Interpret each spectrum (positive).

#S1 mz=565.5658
(281.2969,12)
(282.2789,100) (C18H36NO+)
(283.2809,20)
(284.2871,7)
(299.3047,10) (C18H39N2O+)
(300.3087,7)
(309.3260,18) (C20H41N2+)
(310.3113,96) (C20H40NO+)
(311.3123,16)
(327.3384,9)
(563.3804,4)
(565.5579,4)
[M+H]+ of C36H72N2O2; a weak lead is N-[2-(hexadecanoylamino)ethyl]octadecanamide, CCCCCCCCCCCCCCCCCC(=O)NCCNC(=O)CCCCCCCCCCCCCCC or something close to it. This scan alone may not settle the call. RT 654 s.
Possible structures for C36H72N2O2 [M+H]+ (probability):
N-[2-(hexadecanoylamino)ethyl]octadecanamide, CCCCCCCCCCCCCCCCCC(=O)NCCNC(=O)CCCCCCCCCCCCCCC (60%)
other (40%)

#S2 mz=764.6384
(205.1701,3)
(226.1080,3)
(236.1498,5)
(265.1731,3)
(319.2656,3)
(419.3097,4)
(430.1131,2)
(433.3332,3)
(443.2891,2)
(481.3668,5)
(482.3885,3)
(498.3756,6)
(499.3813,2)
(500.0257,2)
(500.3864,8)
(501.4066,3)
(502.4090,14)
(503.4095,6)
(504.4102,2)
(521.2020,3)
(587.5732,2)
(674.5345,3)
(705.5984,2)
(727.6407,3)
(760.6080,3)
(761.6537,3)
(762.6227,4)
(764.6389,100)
Ion formula probably C46H86NO7+. RT 659 s.

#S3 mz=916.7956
(245.2269,6) (C18H29+)
(261.2177,6)
(279.2321,16) (C18H31O2+)
(319.2219,8)
(339.2869,9)
(353.2729,6)
(597.4905,9)
(598.5020,6) (C35H68NO6+)
(599.4974,10)
(601.5142,18)
(602.5220,5)
(603.5324,29) (C39H71O4+)
(604.5366,19)
(604.9250,4)
(615.4908,10)
(617.5145,100) (C39H69O5+)
(618.5107,35) (C38H68NO5+)
(619.5118,6)
(620.5272,7) (C38H70NO5+)
(639.4952,9)
(783.6049,6)
(880.7490,4)
(913.7525,7)
Ion formula probably C57H106NO7+. Another ion of the same compound would help confirm this. RT 666 s.

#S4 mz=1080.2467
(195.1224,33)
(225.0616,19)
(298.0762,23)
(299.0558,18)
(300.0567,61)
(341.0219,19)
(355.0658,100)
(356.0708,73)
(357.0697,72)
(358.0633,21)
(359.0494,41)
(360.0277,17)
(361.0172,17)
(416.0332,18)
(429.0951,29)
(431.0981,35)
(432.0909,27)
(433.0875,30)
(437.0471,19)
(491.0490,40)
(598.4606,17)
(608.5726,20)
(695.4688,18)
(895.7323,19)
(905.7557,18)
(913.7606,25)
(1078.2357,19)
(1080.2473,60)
Likely siloxane background ion. This scan alone may not settle the call. RT 667 s.

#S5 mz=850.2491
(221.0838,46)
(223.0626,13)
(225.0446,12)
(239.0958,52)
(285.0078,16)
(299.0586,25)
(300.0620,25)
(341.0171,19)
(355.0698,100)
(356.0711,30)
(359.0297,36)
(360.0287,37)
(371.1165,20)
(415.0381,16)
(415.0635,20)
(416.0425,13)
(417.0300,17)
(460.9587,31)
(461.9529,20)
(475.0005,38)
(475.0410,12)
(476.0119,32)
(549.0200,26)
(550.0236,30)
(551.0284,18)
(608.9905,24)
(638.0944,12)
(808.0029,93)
Likely siloxane background ion. This scan alone may not settle the call. RT 667 s.

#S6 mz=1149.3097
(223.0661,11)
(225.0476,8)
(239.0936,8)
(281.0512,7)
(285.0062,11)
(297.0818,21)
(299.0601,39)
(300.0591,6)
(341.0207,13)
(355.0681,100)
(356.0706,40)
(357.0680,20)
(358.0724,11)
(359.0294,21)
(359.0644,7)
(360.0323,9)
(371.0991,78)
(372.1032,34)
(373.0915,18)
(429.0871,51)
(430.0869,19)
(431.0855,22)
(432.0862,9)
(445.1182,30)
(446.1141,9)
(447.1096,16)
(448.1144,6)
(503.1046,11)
Likely siloxane background ion. RT 672 s.

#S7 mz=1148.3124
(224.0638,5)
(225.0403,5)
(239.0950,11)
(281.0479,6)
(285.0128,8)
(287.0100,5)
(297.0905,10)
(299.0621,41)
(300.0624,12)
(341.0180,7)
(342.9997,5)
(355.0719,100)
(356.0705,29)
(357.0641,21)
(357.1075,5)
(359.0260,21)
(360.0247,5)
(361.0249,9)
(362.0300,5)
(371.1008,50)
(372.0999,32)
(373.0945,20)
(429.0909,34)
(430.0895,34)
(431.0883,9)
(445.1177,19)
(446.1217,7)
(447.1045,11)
Likely siloxane background ion. RT 674 s.

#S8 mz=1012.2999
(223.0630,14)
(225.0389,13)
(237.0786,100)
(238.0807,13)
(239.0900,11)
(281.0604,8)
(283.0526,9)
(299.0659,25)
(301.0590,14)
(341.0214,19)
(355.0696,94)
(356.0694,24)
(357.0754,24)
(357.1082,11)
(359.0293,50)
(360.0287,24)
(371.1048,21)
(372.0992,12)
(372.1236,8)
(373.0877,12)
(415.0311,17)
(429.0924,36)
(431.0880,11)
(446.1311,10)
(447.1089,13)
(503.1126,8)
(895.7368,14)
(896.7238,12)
Likely siloxane background ion. RT 700 s.

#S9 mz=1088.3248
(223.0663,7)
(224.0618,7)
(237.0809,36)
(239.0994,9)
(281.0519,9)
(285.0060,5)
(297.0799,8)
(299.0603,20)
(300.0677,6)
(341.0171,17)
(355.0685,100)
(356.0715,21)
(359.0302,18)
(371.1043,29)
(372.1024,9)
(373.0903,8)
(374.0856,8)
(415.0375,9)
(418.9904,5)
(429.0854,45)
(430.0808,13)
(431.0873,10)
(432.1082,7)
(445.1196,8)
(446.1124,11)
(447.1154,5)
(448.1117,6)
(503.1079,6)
Likely siloxane background ion. RT 701 s.

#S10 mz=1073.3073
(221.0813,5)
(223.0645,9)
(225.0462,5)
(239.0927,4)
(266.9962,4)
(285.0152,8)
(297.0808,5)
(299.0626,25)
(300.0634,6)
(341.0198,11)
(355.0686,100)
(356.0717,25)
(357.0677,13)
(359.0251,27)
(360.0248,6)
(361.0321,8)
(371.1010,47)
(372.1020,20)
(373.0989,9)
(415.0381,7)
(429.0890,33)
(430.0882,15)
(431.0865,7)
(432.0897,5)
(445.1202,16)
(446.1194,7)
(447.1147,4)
Likely siloxane background ion. RT 706 s.

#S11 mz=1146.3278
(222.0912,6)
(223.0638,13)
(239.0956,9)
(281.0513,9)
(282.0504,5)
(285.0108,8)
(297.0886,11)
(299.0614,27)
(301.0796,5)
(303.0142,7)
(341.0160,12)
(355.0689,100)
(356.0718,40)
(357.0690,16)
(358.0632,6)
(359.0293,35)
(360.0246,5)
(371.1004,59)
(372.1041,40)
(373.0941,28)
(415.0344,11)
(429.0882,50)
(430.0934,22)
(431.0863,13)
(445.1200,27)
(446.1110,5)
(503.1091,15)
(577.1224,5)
Likely siloxane background ion. RT 707 s.

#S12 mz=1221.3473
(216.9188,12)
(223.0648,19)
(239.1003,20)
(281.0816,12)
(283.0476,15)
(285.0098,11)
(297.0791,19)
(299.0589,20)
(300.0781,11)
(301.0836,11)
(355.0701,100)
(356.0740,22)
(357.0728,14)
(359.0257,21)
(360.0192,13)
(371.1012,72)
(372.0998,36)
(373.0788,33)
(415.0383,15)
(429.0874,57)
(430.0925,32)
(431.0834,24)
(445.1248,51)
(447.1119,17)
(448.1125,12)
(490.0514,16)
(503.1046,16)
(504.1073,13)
Likely siloxane background ion. RT 718 s.

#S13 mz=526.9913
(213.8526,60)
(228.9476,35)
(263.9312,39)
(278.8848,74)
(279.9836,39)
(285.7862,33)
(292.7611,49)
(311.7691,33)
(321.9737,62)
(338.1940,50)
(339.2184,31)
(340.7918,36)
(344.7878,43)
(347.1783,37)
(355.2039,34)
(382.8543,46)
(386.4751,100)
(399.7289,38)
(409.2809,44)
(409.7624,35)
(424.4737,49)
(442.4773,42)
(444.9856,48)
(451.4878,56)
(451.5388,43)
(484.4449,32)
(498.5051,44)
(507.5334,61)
Likely inorganic or metal-containing ion. RT 745 s.

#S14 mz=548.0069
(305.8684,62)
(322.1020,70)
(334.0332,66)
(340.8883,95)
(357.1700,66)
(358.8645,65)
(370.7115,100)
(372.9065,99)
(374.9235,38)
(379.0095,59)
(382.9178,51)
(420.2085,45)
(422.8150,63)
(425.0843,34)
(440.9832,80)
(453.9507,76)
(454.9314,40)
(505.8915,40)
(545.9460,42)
Likely inorganic or metal-containing ion. RT 779 s.

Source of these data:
Instrument: maXis
Study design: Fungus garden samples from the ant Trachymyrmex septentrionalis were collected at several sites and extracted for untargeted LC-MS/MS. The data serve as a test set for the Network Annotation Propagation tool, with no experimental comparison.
Run type: blank
Method: C18 reversed phase, ESI, maXis Q-TOF
Dataset: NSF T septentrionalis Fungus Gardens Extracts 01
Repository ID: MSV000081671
